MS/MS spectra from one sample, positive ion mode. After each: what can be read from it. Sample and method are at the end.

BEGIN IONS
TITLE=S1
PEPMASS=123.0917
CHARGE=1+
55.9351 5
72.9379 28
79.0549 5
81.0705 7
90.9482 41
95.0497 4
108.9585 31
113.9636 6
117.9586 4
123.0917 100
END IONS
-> Best ion formula, uncertain: C7H11N2+. This spectrum alone may not be enough to confirm it. Much of the strong signal is not assigned to this ion. Eluted at 5.7 min.

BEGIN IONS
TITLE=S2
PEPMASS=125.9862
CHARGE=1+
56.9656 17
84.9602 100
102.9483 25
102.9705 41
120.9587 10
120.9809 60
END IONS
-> Reads as inorganic or metal-containing ion. (p = 0.80). Eluted at 5.7 min.

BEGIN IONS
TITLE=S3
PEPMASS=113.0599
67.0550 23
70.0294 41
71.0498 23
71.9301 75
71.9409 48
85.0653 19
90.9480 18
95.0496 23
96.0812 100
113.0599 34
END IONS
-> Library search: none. Formula: undetermined. Mass differences fit H2O to 95.0496, CO to 85.0653, C2H2O to 71.0498, CH2O2 to 67.0550. Eluted at 6.1 min.

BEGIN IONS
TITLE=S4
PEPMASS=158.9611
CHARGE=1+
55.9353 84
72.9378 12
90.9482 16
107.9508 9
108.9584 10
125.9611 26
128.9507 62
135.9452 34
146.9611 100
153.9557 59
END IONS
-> Reads as inorganic or metal-containing ion. (p = 0.80). Eluted at 5.6 min.

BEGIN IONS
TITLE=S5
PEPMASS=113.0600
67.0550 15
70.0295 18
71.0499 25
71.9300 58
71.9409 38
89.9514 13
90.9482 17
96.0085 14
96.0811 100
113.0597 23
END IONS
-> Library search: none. Formula: undetermined. Mass differences fit C2H2O to 71.0499, CH2O2 to 67.0550. Eluted at 6.3 min.

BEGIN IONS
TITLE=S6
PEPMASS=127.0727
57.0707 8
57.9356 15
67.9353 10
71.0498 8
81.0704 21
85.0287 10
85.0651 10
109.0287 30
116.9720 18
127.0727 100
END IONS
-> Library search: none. Formula: undetermined. Eluted at 6.3 min.

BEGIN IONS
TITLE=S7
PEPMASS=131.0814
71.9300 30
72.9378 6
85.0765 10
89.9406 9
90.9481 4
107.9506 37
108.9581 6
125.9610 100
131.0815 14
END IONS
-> Ion C5H11N2O2+, likely [M+H]+ of C5H10N2O2; structure open. Much of the strong signal is not assigned to this ion. Eluted at 6.2 min.

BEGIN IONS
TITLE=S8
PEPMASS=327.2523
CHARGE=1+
51.9343 5
53.0609 7
57.0707 100 C4H9+
66.8966 7
67.0551 7 C5H7+
109.1013 7 C8H13+
127.1118 39 C8H15O+
315.9191 7
327.2520 51 C19H35O4+ precursor
END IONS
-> Best ion formula, uncertain: C19H35O4+. Eluted at 5.6 min.

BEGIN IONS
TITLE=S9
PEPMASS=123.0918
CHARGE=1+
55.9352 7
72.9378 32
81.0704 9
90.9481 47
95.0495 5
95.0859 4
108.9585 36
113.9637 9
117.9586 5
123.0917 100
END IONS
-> Best ion formula, uncertain: C7H11N2+. This spectrum alone may not be enough to confirm it. Much of the strong signal is not assigned to this ion. Eluted at 5.8 min.

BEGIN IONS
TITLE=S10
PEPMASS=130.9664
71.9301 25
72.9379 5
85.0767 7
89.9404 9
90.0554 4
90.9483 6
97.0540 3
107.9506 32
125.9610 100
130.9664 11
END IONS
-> Reads as inorganic or metal-containing ion. (p = 0.80). Eluted at 5.6 min.

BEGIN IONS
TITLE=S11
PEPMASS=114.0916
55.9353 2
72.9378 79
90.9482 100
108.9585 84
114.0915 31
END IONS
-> Best ion formula, uncertain: C6H12NO+. Much of the strong signal is not assigned to this ion. Eluted at 6.2 min.

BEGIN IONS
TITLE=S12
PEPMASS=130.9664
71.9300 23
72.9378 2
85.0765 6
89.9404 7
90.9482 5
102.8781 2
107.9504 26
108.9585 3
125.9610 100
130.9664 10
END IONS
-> Reads as inorganic or metal-containing ion. (p = 0.80). Eluted at 5.9 min.

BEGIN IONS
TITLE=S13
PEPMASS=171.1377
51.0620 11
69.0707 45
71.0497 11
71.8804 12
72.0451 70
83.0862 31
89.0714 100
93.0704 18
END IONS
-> Ion C10H19O2+, likely [M+H]+ of C10H18O2; structure open. Eluted at 6.4 min.

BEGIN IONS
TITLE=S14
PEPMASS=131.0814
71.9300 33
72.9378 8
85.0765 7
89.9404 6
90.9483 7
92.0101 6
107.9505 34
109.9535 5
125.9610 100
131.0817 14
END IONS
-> Ion C5H11N2O2+, likely [M+H]+ of C5H10N2O2; structure open. Much of the strong signal is not assigned to this ion. Eluted at 5.8 min.

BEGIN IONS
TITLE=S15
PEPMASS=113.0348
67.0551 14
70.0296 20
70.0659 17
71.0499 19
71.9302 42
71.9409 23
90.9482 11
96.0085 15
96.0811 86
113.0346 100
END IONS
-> Best ion formula, uncertain: C4H5N2O2+. Eluted at 5.6 min.

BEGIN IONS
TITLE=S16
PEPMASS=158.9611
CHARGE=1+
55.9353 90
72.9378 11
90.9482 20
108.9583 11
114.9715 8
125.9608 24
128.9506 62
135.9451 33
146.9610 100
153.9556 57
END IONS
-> Reads as inorganic or metal-containing ion. (p = 0.80). Eluted at 6.0 min.

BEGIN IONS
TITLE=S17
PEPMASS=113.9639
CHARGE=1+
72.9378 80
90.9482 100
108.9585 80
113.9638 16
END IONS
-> Likely iron adduct ion: FeC2H4NO+. (p = 0.97). Eluted at 6.1 min.

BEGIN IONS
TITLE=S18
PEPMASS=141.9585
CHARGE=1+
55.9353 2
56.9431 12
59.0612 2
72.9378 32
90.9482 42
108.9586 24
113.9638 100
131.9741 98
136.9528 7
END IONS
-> Reads as inorganic or metal-containing ion. (p = 0.80). Eluted at 5.5 min.

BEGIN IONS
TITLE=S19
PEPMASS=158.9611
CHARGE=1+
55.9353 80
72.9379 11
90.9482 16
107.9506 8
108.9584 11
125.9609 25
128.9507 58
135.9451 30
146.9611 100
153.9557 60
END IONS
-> Reads as inorganic or metal-containing ion. (p = 0.80). Eluted at 6.2 min.

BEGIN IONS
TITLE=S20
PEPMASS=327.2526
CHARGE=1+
57.0707 100 C4H9+
67.0550 7 C5H7+
109.1015 11 C8H13+
127.1116 37 C8H15O+
327.2520 38 C19H35O4+ precursor
END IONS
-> Best ion formula, uncertain: C19H35O4+. Eluted at 6.1 min.

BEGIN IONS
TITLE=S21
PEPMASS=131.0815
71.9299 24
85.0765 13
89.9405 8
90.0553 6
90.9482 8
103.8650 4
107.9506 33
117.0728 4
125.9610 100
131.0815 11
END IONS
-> Ion C5H11N2O2+, likely [M+H]+ of C5H10N2O2; structure open. Much of the strong signal is not assigned to this ion. Eluted at 5.6 min.

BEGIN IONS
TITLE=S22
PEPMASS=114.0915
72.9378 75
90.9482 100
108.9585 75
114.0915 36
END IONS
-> Best ion formula, uncertain: C6H12NO+. Much of the strong signal is not assigned to this ion. Eluted at 5.8 min.

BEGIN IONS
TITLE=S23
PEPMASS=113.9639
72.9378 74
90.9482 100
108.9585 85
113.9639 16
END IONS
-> Likely iron adduct ion: FeC2H4NO+. (p = 0.97). Eluted at 5.7 min.

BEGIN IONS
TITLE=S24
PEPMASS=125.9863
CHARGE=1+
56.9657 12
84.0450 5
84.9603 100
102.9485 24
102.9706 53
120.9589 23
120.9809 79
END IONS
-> Reads as inorganic or metal-containing ion. (p = 0.80). Eluted at 6.1 min.

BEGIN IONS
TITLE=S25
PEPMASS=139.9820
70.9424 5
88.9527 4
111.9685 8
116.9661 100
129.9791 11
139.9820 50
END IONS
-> Reads as inorganic or metal-containing ion. (p = 0.65). Eluted at 5.6 min.

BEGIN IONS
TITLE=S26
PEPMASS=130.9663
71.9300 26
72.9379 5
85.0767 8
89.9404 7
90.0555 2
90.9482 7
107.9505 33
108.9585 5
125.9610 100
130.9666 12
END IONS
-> Reads as inorganic or metal-containing ion. (p = 0.80). Eluted at 5.8 min.

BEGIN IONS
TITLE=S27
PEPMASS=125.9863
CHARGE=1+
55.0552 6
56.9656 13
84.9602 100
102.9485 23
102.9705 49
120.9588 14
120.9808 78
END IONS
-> Reads as inorganic or metal-containing ion. (p = 0.80). Eluted at 6.3 min.

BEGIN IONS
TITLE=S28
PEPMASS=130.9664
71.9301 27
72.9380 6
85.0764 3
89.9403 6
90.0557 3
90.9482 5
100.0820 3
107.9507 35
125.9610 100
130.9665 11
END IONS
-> Reads as inorganic or metal-containing ion. (p = 0.80). Eluted at 6.3 min.

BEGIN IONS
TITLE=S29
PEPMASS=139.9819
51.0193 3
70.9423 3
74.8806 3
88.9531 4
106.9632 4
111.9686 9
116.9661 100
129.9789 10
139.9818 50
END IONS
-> Reads as inorganic or metal-containing ion. (p = 0.65). Eluted at 5.8 min.

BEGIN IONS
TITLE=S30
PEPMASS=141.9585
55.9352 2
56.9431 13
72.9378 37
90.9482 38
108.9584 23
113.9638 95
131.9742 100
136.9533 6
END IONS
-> Reads as inorganic or metal-containing ion. (p = 0.80). Eluted at 5.9 min.

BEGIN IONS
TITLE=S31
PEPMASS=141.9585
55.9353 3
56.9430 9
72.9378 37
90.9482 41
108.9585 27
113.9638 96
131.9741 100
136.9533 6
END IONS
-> Reads as inorganic or metal-containing ion. (p = 0.80). Eluted at 6.3 min.

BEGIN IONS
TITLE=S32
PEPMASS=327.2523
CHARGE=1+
57.0708 100 C4H9+
109.1012 8 C8H13+
127.1118 36 C8H15O+
215.9948 6
272.1199 6
288.9510 6
327.2532 36 C19H35O4+ precursor
END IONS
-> Best ion formula, uncertain: C19H35O4+. Eluted at 5.9 min.

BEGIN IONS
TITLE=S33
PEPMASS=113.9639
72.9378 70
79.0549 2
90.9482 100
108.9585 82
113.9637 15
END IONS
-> Likely iron adduct ion: FeC2H4NO+. (p = 0.97). Eluted at 5.9 min.

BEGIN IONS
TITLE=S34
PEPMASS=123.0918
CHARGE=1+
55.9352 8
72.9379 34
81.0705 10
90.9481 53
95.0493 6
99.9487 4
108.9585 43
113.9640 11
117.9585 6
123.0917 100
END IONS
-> Best ion formula, uncertain: C7H11N2+. This spectrum alone may not be enough to confirm it. Much of the strong signal is not assigned to this ion. Eluted at 6.2 min.

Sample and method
Instrument: Q Exactive
Run type: blank
Method: iterative inclusion list acquisition
Data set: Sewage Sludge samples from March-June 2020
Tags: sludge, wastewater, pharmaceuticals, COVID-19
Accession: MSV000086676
